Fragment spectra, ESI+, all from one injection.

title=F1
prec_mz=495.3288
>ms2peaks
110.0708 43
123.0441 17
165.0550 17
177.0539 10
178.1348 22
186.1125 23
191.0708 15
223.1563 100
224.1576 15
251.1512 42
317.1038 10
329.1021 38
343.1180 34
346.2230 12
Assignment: Ion C24H43N6O5+, likely [M+H]+ of C24H42N6O5; structure open. Retention time: 183 s.
Assigned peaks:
  m/z 346.2230 C18H28N5O2+
  m/z 251.1512 C12H19N4O2+
  m/z 191.0708 C11H11O3+
  m/z 186.1125 C9H16NO3+
  m/z 177.0539 C10H9O3+
  m/z 165.0550 C9H9O3+
  m/z 123.0441 C7H7O2+
  m/z 110.0708 C5H8N3+

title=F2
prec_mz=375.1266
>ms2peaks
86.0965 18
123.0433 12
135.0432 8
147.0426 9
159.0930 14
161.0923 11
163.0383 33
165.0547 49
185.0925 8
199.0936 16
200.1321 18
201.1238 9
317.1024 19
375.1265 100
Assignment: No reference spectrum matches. No confident formula. Neutral losses: C6H8O6 to 199.0936. By mass alone: 86.0965 C5H12N+. Retention time: 156 s.

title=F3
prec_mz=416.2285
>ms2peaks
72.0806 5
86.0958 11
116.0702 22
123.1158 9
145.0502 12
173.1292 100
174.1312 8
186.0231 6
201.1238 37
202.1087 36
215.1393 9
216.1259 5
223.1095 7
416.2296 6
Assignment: Composition C20H34NO8+; not identified further. This scan alone may not settle the call. Much of the strong signal is not assigned to this ion. Retention time: 177 s.

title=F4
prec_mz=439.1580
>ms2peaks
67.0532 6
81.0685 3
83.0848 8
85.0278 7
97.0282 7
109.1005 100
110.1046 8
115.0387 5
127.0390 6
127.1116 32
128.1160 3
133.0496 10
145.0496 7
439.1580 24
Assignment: Ion C19H28NaO10+, likely [M+Na]+ of C19H28O10; structure open. Another ion of the same compound would help confirm this. Retention time: 172 s.
Assigned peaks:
  m/z 439.1580 C19H28NaO10+ precursor
  m/z 145.0496 C6H9O4+
  m/z 133.0496 C5H9O4+
  m/z 127.1116 C8H15O+
  m/z 127.0390 C6H7O3+
  m/z 115.0387 C5H7O3+
  m/z 109.1005 C8H13+
  m/z 97.0282 C5H5O2+
  m/z 85.0278 C4H5O2+
  m/z 83.0848 C6H11+
  m/z 67.0532 C5H7+

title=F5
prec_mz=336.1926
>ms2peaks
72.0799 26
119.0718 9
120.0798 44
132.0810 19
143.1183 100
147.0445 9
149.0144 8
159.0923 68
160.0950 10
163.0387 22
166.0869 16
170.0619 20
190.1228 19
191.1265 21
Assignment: Best ion formula, uncertain: C17H26N3O4+. This spectrum alone may not be enough to confirm it. Retention time: 170 s.
Assigned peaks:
  m/z 190.1228 C12H16NO+
  m/z 166.0869 C9H12NO2+
  m/z 163.0387 C9H7O3+
  m/z 159.0923 C10H11N2+
  m/z 147.0445 C9H7O2+
  m/z 143.1183 C7H15N2O+
  m/z 132.0810 C9H10N+
  m/z 120.0798 C8H10N+
  m/z 72.0799 C4H10N+

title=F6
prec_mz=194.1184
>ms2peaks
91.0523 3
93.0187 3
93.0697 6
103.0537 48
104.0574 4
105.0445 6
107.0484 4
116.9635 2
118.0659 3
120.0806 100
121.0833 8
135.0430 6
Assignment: Tentatively Ethyl L-phenylalanate, CCOC(=O)C(N)Cc1ccccc1 (C11H15NO2, [M+H]+). Retention time: 165 s.
Possible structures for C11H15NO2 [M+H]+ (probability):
  Ethyl L-phenylalanate, CCOC(=O)C(N)Cc1ccccc1: 62%
  other: 38%
Assigned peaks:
  m/z 120.0806 C8H10N+ loss of C3H6O2
  m/z 107.0484 C7H7O+ loss of C4H9NO
  m/z 103.0537 C8H7+ loss of C3H9NO2
  m/z 93.0697 C7H9+

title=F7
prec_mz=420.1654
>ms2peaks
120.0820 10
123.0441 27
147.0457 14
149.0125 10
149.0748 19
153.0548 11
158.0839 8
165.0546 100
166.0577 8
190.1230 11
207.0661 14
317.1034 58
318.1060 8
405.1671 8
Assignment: Best ion formula, uncertain: C21H26NO8+. This scan alone may not settle the call. Retention time: 166 s.
Assigned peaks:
  m/z 317.1034 C17H17O6+
  m/z 207.0661 C11H11O4+
  m/z 190.1230 C12H16NO+
  m/z 165.0546 C9H9O3+
  m/z 153.0548 C8H9O3+
  m/z 123.0441 C7H7O2+

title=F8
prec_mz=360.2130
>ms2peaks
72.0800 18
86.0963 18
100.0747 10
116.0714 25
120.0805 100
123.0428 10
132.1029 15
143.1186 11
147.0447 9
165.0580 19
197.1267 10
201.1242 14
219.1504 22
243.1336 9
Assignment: Ion C16H30N3O6+, likely [M+H]+ of C16H29N3O6; structure open. This scan alone may not settle the call. Retention time: 164 s.
Possible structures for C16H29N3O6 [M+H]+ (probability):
  Val-Glu-Leu, CC(C)CC(NC(=O)C(CCC(=O)O)NC(=O)C(N)C(C)C)C(=O)O: 9%
  Glu-Leu-Val, CC(C)CC(NC(=O)C(N)CCC(=O)O)C(=O)NC(C(=O)O)C(C)C: 5%
  Val-Glu-Ile, CCC(C)C(NC(=O)C(CCC(=O)O)NC(=O)C(N)C(C)C)C(=O)O: 5%
  Glu-Val-Leu, CC(C)CC(NC(=O)C(NC(=O)C(N)CCC(=O)O)C(C)C)C(=O)O: 3%
  other: 78%
Assigned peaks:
  m/z 243.1336 C11H19N2O4+
  m/z 201.1242 C9H17N2O3+
  m/z 165.0580 C12H7N+•
  m/z 147.0447 C9H7O2+
  m/z 143.1186 C7H15N2O+
  m/z 123.0428 C5H5N3O+•
  m/z 120.0805 C8H10N+
  m/z 116.0714 C5H10NO2+
  m/z 100.0747 C5H10NO+
  m/z 86.0963 C5H12N+
  m/z 72.0800 C4H10N+

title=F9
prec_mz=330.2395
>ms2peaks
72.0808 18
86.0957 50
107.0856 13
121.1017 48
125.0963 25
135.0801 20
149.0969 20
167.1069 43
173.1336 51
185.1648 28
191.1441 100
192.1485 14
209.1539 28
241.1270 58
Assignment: Ion C16H32N3O4+, likely [M+H]+ of C16H31N3O4; structure open. Retention time: 167 s.
Possible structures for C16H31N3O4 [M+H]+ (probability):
  Leu-Val-Val, CC(C)CC(N)C(=O)NC(C(=O)NC(C(=O)O)C(C)C)C(C)C: 11%
  other: 89%
Assigned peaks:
  m/z 209.1539 C13H21O2+
  m/z 185.1648 C10H21N2O+
  m/z 167.1069 C10H15O2+
  m/z 149.0969 C10H13O+
  m/z 135.0801 C9H11O+
  m/z 125.0963 C8H13O+
  m/z 121.1017 C9H13+
  m/z 107.0856 C8H11+
  m/z 86.0957 C5H12N+
  m/z 72.0808 C4H10N+

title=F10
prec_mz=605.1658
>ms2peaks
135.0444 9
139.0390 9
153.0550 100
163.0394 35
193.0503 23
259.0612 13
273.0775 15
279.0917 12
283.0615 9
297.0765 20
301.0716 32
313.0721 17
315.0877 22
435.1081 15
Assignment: Ion C32H29O12+, likely [M+H]+ of C32H28O12; structure open. Class: Flavonoids. Retention time: 157 s.
Assigned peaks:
  m/z 435.1081 C24H19O8+
  m/z 315.0877 C17H15O6+
  m/z 313.0721 C17H13O6+
  m/z 301.0716 C16H13O6+
  m/z 297.0765 C17H13O5+
  m/z 283.0615 C16H11O5+
  m/z 259.0612 C14H11O5+
  m/z 193.0503 C10H9O4+
  m/z 163.0394 C9H7O3+
  m/z 153.0550 C8H9O3+
  m/z 139.0390 C7H7O3+
  m/z 135.0444 C8H7O2+

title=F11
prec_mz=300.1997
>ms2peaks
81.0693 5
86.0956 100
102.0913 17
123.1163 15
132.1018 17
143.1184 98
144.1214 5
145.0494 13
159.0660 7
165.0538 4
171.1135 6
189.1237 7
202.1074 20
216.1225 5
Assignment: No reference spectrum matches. No confident formula. By mass alone: 143.1184 C7H15N2O+, 123.1163 C9H15+, 86.0956 C5H12N+. Retention time: 178 s.

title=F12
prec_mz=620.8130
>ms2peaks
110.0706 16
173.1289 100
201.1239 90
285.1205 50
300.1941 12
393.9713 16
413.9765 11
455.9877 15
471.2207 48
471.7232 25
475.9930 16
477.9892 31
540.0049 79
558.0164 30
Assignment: Likely inorganic or metal-containing ion. This scan alone may not settle the call. Retention time: 171 s.

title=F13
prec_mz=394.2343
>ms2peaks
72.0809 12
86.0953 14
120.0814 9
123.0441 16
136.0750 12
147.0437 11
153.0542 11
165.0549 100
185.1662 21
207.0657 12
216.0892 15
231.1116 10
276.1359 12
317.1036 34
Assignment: Ion C20H32N3O5+, likely [M+H]+ of C20H31N3O5; structure open. This scan alone may not settle the call. Retention time: 167 s.
Assigned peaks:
  m/z 276.1359 C16H20O4+•
  m/z 231.1116 C13H15N2O2+
  m/z 216.0892 C12H12N2O2+•
  m/z 207.0657 C11H11O4+
  m/z 165.0549 C9H9O3+
  m/z 153.0542 C8H9O3+
  m/z 147.0437 C9H7O2+
  m/z 136.0750 C8H10NO+
  m/z 123.0441 C7H7O2+
  m/z 120.0814 C8H10N+
  m/z 72.0809 C4H10N+

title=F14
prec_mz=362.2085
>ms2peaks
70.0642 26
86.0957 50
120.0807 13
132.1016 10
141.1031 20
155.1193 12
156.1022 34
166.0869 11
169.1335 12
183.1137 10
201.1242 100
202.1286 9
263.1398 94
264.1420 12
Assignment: Best ion formula, uncertain: C19H28N3O4+. Retention time: 181 s.
Possible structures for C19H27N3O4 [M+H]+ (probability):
  Val-Pro-Phe, CC(C)C(N)C(=O)N1CCCC1C(=O)NC(Cc1ccccc1)C(=O)O: 12%
  other: 88%
Assigned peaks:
  m/z 263.1398 C14H19N2O3+ loss of C5H9NO
  m/z 201.1242 C9H17N2O3+
  m/z 183.1137 C9H15N2O2+
  m/z 169.1335 C9H17N2O+
  m/z 166.0869 C9H12NO2+
  m/z 156.1022 C8H14NO2+
  m/z 141.1031 C7H13N2O+
  m/z 132.1016 C6H14NO2+
  m/z 120.0807 C8H10N+
  m/z 86.0957 C5H12N+
  m/z 70.0642 C4H8N+

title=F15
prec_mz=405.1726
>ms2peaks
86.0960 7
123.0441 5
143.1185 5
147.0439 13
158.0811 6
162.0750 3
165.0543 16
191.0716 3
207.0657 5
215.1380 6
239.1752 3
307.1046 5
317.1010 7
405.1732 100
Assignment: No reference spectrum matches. No confident formula. By mass alone: 143.1185 C7H15N2O+, 123.0441 C7H7O2+, 86.0960 C5H12N+. Retention time: 160 s.

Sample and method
Organism or sample type: Malus domestica
Acquired on: maXis
Material: apple cider
Strain: Granny
Method: maXis Impact HD, C18, positive
Extract: ethanol-water (9:1)
